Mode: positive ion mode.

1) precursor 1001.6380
367.3345  13 C27H43+
385.3462  14 C27H45O+
386.3492  5
463.2878  9 C27H43O4S+
465.3023  100 C27H45O4S+
466.3066  30
467.3044  8
What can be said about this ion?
Tentative composition C54H97O12S2+. Class: Steroids and steroid derivatives. Estimated probability 0.77. RT = 344 s.
Structure candidates for C27H48O6S [2M+H]+, most likely first: 0.10 CC(C)C(CCC(C)C1CCC2C3C(O)CC4CC(O)CCC4(C)C3CCC12C)OS(=O)(=O)O; 0.07 CC(CCCC(C)C1CCC2C3C(O)CC4CC(O)CCC4(C)C3CCC12C)COS(=O)(=O)O (in silico); 0.83 none of these

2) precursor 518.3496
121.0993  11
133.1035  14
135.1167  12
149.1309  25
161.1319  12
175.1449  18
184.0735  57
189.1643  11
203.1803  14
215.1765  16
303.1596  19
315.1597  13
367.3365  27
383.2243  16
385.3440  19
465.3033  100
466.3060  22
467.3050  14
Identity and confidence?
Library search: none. No formula scored well. Fragments with one fitting formula: 161.1319 C12H17+, 135.1167 C10H15+. RT = 347 s

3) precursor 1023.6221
407.3293  37
408.3302  15
425.3378  72 C27H46NaO2+
426.3425  31
443.3486  92 C27H48NaO3+
444.3529  19
461.3564  9
465.3032  30 C27H45O4S+
466.3059  21
467.3031  11
505.2949  31
506.2979  13
518.3222  18
519.3238  9
523.3055  100
524.3105  34
525.3077  11
541.3145  9
What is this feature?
C54H96NaO12S2+; most likely C27H48O6S as [2M+Na]+. No structure assigned. Class: Steroids and steroid derivatives. This ion alone may not settle the call. Estimated probability 0.92. RT = 349 s

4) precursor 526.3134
98.9851  4 H4O4P+
104.1073  13 C5H14NO+
155.0102  9 C3H8O5P+
173.0222  7
184.0734  100 C5H15NO4P+
185.0764  7
341.3048  63 C21H41O3+
342.3083  14
354.3004  6 C21H40NO3+
524.3698  8
What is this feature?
A weak lead: LPS 18:0, C24H48NO9P, [M+H]+. Estimated probability 0.58. RT = 380 s

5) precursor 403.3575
133.1017  15 C10H13+
135.1172  18 C10H15+
145.1013  19 C11H13+
147.1162  19 C11H15+
149.1317  14 C11H17+
159.1172  52 C12H15+
161.1329  21 C12H17+
173.1308  32
187.1489  21 C14H19+
199.1478  15 C15H19+
213.1629  19 C16H21+
215.1813  15
227.1781  14
241.1974  16
367.3378  38
368.3378  16
385.3456  100 C27H45O+ (loss of H2O)
386.3489  19
Annotation?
C27H47O2+; most likely C27H46O2 as [M+H]+. No structure assigned. Class: Steroids and steroid derivatives. Estimated probability 0.86. RT = 433 s.
Structure candidates for C27H46O2 [M+H]+, most likely first: 0.14 CC(C)CCCC(C)C1CCC2C3CC4OC45CC(O)CCC5(C)C3CCC12C; 0.11 4beta-hydroxy-cholesterol (LMST01010014), CC(C)CCCC(C)C1CCC2C3CC=C4C(O)C(O)CCC4(C)C3CCC12C; 0.08 CC(C)CCCC(C)C1CCC2C3CC(O)C4(C)CC(O)CCC4=C3CCC12C; 0.06 5Alpha-Cholestan-3Beta-Ol-6-One, CC(C)CCCC(C)C1CCC2C3CC(=O)C4CC(O)CCC4(C)C3CCC12C; 0.05 CC(C)CCCC(C)C1CCC2C3CC=C4CC(O)CCC4(C)C3C(O)CC12C; 0.56 none of these

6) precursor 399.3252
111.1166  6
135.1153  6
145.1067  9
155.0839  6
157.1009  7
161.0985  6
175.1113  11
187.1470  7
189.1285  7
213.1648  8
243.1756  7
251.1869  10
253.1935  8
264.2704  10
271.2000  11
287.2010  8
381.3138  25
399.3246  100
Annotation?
The ion is C27H43O2+. RT = 463 s

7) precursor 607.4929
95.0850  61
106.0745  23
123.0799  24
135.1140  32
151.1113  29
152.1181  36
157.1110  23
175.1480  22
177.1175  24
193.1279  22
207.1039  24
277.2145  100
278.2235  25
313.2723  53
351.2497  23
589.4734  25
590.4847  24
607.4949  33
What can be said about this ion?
Tentative composition C37H67O6+. RT = 474 s

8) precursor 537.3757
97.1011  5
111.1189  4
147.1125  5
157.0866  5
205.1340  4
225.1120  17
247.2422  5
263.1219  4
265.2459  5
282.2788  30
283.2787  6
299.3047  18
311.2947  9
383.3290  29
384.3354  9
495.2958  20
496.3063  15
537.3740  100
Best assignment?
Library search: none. No formula scored well. Fragments with one fitting formula: 157.0866 C8H13O3+, 147.1125 C6H15N2O2+, 97.1011 C7H13+. RT = 493 s

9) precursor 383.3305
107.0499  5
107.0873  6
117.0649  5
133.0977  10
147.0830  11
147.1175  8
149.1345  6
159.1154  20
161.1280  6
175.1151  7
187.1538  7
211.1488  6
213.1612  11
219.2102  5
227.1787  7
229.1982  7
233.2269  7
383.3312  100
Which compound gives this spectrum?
C27H43O+; most likely C27H42O as [M+H]+. No structure assigned. RT = 505 s

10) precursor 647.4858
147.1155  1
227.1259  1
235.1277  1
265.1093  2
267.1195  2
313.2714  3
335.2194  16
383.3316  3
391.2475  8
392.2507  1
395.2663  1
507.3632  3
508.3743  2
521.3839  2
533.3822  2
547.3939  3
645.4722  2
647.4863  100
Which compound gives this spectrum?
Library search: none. No formula scored well. RT = 519 s

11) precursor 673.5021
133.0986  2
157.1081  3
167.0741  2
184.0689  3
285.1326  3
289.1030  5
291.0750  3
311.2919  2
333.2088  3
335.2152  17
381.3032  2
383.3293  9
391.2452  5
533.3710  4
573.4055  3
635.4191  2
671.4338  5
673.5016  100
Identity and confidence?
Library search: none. No formula scored well. Fragments with one fitting formula: 157.1081 C6H13N4O+. RT = 521 s

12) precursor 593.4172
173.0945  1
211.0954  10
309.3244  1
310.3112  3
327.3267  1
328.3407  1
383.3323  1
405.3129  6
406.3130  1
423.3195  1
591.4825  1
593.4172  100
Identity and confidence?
The ion is C36H58NaO5+. RT = 525 s

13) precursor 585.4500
159.1147  4
177.1272  9 C12H17O+
383.3300  100 C27H43O+
384.3304  44
385.3370  7
476.0006  5
558.0137  13
559.0189  4
Identity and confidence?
Tentative composition C37H61O5+. Estimated probability 0.77. RT = 535 s

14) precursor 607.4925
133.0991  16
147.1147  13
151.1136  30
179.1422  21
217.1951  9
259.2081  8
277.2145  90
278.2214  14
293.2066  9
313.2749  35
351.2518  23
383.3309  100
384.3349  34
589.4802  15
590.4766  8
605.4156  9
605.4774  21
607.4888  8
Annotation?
The ion is C37H67O6+. RT = 543 s

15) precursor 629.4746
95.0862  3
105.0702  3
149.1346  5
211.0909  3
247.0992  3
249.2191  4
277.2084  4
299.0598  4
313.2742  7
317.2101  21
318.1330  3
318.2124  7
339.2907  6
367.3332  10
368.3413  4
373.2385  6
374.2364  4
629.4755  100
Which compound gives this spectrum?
Tentative composition C37H66NaO6+. RT = 543 s

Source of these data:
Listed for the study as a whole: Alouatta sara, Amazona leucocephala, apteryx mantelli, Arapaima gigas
MS platform: maXis
Sample: method: Kinetex Polar C18, qTOF maXis, positive mode; extract: methanol, 6x diluted
Title: FB-IIN-GNPS Bile acids animal extracts 88 pos
